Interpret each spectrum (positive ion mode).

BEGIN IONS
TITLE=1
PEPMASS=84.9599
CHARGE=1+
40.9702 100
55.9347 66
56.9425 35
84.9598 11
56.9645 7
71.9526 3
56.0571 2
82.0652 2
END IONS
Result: Likely inorganic or metal-containing ion. Confidence 0.80.

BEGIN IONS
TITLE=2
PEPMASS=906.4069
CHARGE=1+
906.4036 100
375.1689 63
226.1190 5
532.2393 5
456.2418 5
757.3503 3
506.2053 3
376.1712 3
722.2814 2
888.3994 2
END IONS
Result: [M+H]+ of C37H63N9O13S2; a weak lead is CSCCC(NC(=O)C(CCC(N)=O)NC(=O)C1CCCN1C(=O)C(CCSC)NC(=O)C(CC(=O)O)NC(=O)C(NC(=O)C(CC(C)C)NC(=O)C(C)N)C(C)O)C(=O)O or something close to it. Confidence 0.52.
Ranked candidates for C37H63N9O13S2 [M+H]+: 0.40 CSCCC(NC(=O)C(CCC(N)=O)NC(=O)C1CCCN1C(=O)C(CCSC)NC(=O)C(CC(=O)O)NC(=O)C(NC(=O)C(CC(C)C)NC(=O)C(C)N)C(C)O)C(=O)O | 0.03 CSCCC(NC(=O)C(CCC(N)=O)NC(=O)C1CCCN1C(=O)C(CCSC)NC(=O)C(CC(=O)O)NC(=O)C(NC(=O)C(C)NC(=O)C(N)CC(C)C)C(C)O)C(=O)O (in silico) | 0.57 not listed

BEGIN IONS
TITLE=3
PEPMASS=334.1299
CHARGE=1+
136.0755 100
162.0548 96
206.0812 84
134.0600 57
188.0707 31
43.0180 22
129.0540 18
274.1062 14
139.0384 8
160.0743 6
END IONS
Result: Ranked ion formulas (unconfirmed): C17H20NO6+ 0.43. Mass differences fit C6H10O4 to 188.0707. Fragments with one fitting formula: 139.0384 C7H7O3+, 136.0755 C8H10NO+, 129.0540 C6H9O3+, 43.0180 C2H3O+. Commonly read as 136.0755 (tyrosine immonium), though other structures fit.

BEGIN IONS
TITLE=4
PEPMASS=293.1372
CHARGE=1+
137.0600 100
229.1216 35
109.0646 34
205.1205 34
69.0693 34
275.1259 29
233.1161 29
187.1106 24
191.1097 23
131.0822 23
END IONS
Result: Mass differences fit H2O to 275.1259, C2H4O2 to 233.1161. Fragments with one fitting formula: 137.0600 C8H9O2+, 109.0646 C7H9O+, 69.0693 C5H9+.

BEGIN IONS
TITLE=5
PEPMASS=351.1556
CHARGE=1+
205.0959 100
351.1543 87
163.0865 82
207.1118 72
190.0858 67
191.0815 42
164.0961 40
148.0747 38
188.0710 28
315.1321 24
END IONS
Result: Mass differences fit C6H10O4 to 205.0959, C8H13NO5 to 148.0747.

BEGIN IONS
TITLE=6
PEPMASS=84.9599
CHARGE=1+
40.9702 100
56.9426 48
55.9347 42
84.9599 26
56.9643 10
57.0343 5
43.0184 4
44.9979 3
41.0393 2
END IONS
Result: Likely inorganic or metal-containing ion. Confidence 0.80.

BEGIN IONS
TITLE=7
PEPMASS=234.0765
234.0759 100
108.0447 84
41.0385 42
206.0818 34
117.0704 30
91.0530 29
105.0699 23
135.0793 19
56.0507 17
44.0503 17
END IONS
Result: Best ion formula, uncertain: C12H12NO4+. Confidence 0.77.
Fragment ions: 41.0385 C3H5+ | 44.0503 C2H6N+ | 105.0699 C8H9+ | 108.0447 C6H6NO+ | 117.0704 C9H9+ | 135.0793 C9H11O+ (C3HNO3 lost) | 206.0818 C11H12NO3+ (CO lost) | 234.0759 C12H12NO4+ (precursor)

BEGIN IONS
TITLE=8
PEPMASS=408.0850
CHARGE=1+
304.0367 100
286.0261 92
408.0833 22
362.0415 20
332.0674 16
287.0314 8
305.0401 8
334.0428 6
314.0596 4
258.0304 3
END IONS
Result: [M+H]+ of C19H18ClNO7; best candidate, uncertain: CCOC(=O)c1c(COCC(=O)O)nc(C)c(C(=O)O)c1-c1ccccc1Cl. Class: Benzene and substituted derivatives. Confidence 0.70.
Fragment ions: 286.0261 C15H9ClNO3+ | 304.0367 C15H11ClNO4+ | 332.0674 C17H15ClNO4+ (C2H4O3 lost) | 362.0415 C17H13ClNO6+ (C2H6O lost) | 408.0833 C19H19ClNO7+ (precursor)
Ranked candidates for C19H18ClNO7 [M+H]+: 0.70 CCOC(=O)c1c(COCC(=O)O)nc(C)c(C(=O)O)c1-c1ccccc1Cl | 0.03 CCOC(=O)c1c(C)nc(CO)c(C(=O)OCC(=O)O)c1-c1ccccc1Cl (in silico) | 0.27 not listed

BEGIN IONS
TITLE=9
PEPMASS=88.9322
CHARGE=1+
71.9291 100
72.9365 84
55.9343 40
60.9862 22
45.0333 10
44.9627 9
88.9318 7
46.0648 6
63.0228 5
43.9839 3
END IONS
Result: Likely inorganic or metal-containing ion. Confidence 0.80.

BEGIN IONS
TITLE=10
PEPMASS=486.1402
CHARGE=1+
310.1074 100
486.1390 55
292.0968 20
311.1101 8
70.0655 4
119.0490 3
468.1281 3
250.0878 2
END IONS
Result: [M+H]+ of C24H23NO10; a weak lead is O=C(CCc1nc(-c2ccc(O)cc2)c(-c2ccccc2)o1)OC1OC(C(=O)O)C(O)C(O)C1O or something close to it. Confidence 0.52.
Fragment ions: 292.0968 C18H14NO3+ | 310.1074 C18H16NO4+ | 486.1390 C24H24NO10+ (precursor)
Ranked candidates for C24H23NO10 [M+H]+: 0.36 O=C(CCc1nc(-c2ccc(O)cc2)c(-c2ccccc2)o1)OC1OC(C(=O)O)C(O)C(O)C1O | 0.14 O=C(O)CCc1nc(-c2ccc(OC3OC(C(=O)O)C(O)C(O)C3O)cc2)c(-c2ccccc2)o1 | 0.50 not listed

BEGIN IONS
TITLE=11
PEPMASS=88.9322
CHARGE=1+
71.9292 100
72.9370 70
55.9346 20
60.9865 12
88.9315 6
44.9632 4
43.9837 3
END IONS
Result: Likely inorganic or metal-containing ion. Confidence 0.80.

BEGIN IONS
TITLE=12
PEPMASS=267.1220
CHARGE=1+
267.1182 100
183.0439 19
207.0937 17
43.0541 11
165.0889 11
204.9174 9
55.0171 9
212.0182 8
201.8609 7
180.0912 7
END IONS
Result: Fragments with one fitting formula: 43.0541 C3H7+.

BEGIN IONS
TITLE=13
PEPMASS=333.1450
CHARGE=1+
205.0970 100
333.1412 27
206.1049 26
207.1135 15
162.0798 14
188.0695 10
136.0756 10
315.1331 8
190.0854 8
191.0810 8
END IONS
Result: Likely calcium adduct ion: CaC11H25N4O5+. Confidence 0.60.

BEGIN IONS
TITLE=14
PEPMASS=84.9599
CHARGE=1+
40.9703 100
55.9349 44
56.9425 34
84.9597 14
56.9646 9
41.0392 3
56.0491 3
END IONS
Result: Likely inorganic or metal-containing ion. Confidence 0.80.

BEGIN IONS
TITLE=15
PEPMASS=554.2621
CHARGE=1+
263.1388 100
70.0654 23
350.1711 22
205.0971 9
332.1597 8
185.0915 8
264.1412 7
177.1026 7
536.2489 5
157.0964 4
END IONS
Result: [M+H]+ of C28H35N5O7; probably NCC(=O)NC(Cc1ccccc1)C(=O)NC(CO)C(=O)N1CCCC1C(=O)NC(Cc1ccccc1)C(=O)O or a near isomer. Class: Polypeptides. Confidence 0.77.
Fragment ions: 70.0654 C4H8N+ | 157.0964 C7H13N2O2+ | 177.1026 C10H13N2O+ | 185.0915 C8H13N2O3+ | 205.0971 C11H13N2O2+ | 263.1388 C14H19N2O3+ | 332.1597 C17H22N3O4+ | 350.1711 C17H24N3O5+ | 536.2489 C28H34N5O6+ (H2O lost)
Ranked candidates for C28H35N5O7 [M+H]+: 0.77 NCC(=O)NC(Cc1ccccc1)C(=O)NC(CO)C(=O)N1CCCC1C(=O)NC(Cc1ccccc1)C(=O)O | 0.23 not listed

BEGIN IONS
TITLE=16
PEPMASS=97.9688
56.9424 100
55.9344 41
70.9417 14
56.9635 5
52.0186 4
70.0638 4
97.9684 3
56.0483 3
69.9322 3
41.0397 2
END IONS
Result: Likely inorganic or metal-containing ion. Confidence 0.80.

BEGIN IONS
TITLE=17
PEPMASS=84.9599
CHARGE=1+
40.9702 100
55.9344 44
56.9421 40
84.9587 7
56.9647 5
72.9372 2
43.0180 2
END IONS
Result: Likely inorganic or metal-containing ion. Confidence 0.80.

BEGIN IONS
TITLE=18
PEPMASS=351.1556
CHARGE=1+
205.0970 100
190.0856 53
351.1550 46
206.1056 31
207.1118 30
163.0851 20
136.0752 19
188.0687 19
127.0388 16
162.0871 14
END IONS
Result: Best ion formula, uncertain: C17H23N2O6+. This spectrum alone may not be enough to confirm it. Confidence 0.50.
Fragment ions: 127.0388 C6H7O3+ | 136.0752 C8H10NO+ | 190.0856 C11H12NO2+ | 205.0970 C11H13N2O2+ | 206.1056 C11H14N2O2+• | 207.1118 C11H15N2O2+ | 351.1550 C17H23N2O6+ (precursor)

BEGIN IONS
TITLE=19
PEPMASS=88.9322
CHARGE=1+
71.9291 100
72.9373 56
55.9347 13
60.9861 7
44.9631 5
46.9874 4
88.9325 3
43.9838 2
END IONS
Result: Likely inorganic or metal-containing ion. Confidence 0.80.

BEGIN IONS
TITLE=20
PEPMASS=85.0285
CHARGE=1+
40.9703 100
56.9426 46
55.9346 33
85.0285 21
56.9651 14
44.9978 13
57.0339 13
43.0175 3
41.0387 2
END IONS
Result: Mass differences fit CO to 57.0339. Fragments with one fitting formula: 57.0339 C3H5O+.

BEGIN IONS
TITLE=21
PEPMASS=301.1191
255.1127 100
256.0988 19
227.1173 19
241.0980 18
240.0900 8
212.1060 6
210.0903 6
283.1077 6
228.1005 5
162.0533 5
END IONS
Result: Ion C16H17N2O4+, likely [M+H]+ of C16H16N2O4; structure open. Confidence 0.85.
Fragment ions: 210.0903 C14H12NO+ (C2H5NO3 lost) | 212.1060 C14H14NO+ (C2H3NO3 lost) | 227.1173 C14H15N2O+ (C2H2O3 lost) | 255.1127 C15H15N2O2+ (CH2O2 lost) | 283.1077 C16H15N2O3+ (H2O lost)

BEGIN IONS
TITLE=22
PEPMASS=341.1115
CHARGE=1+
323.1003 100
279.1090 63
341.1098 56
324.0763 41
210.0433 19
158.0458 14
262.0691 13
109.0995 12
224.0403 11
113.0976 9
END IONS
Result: Mass differences fit H2O to 323.1003. Fragments with one fitting formula: 158.0458 C7H4N5+.

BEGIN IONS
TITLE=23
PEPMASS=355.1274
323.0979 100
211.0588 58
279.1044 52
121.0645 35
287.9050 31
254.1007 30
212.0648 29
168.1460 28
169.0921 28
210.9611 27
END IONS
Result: Fragments with one fitting formula: 121.0645 C8H9O+.

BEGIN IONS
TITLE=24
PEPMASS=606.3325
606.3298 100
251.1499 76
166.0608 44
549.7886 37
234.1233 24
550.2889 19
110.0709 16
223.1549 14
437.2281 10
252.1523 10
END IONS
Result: Fragments with one fitting formula: 110.0709 C5H8N3+. Commonly read as 110.0709 (histidine immonium), though other structures fit.

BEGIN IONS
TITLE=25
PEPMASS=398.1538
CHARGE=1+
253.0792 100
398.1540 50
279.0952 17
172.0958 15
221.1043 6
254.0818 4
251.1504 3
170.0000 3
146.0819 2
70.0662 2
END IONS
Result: [M+H]+ of C21H23N3O3S, probably O=C(O)COCCN1CCN(C2=Nc3ccccc3Sc3ccccc32)CC1. Class: Benzothiazepines. Confidence 0.72.
Fragment ions: 172.0958 C8H14NO3+ | 253.0792 C15H13N2S+ | 279.0952 C17H15N2S+ | 398.1540 C21H24N3O3S+ (precursor)
Ranked candidates for C21H23N3O3S [M+H]+: 0.72 O=C(O)COCCN1CCN(C2=Nc3ccccc3Sc3ccccc32)CC1 | 0.28 not listed

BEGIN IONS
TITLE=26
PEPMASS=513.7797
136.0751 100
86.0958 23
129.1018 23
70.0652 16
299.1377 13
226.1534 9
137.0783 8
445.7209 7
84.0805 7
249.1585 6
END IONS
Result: Fragments with one fitting formula: 136.0751 C8H10NO+, 129.1018 C6H13N2O+, 86.0958 C5H12N+, 84.0805 C5H10N+, 70.0652 C4H8N+. Commonly read as 136.0751 (tyrosine immonium), 86.0958 (leucine or isoleucine immonium), 70.0652 (proline immonium), though other structures fit.

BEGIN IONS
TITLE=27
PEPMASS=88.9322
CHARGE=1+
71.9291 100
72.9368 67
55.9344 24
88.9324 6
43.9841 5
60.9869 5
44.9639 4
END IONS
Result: Likely inorganic or metal-containing ion. Confidence 0.80.

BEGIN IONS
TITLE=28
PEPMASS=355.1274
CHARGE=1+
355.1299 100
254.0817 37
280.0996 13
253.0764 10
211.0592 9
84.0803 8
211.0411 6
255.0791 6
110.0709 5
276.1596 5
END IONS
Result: Fragments with one fitting formula: 110.0709 C5H8N3+, 84.0803 C5H10N+. Commonly read as 84.0803 (lysine or pipecolate immonium), though other structures fit.

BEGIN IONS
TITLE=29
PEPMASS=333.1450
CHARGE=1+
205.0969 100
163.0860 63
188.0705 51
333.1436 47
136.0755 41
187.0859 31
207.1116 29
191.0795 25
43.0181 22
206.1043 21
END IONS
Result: Likely calcium adduct ion: CaC11H25N4O5+. Confidence 0.60.

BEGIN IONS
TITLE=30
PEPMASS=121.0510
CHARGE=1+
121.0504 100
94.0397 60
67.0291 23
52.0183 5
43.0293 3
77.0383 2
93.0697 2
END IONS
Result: [M+H]+ of C5H4N4, probably Purine, c1ncc2nc[nH]c2n1. Confidence 0.86.
Fragment ions: 52.0183 C3H2N+ (C2H3N3 lost) | 67.0291 C3H3N2+ (C2H2N2 lost) | 94.0397 C4H4N3+ (HCN lost) | 121.0504 C5H5N4+ (precursor)
Ranked candidates for C5H4N4 [M+H]+: 0.86 Purine, c1ncc2nc[nH]c2n1 | 0.14 not listed

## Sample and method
Sample origin: Homo sapiens
Instrument: 6545 Q-TOF LC/MS
Dose: 25 uL injection
Data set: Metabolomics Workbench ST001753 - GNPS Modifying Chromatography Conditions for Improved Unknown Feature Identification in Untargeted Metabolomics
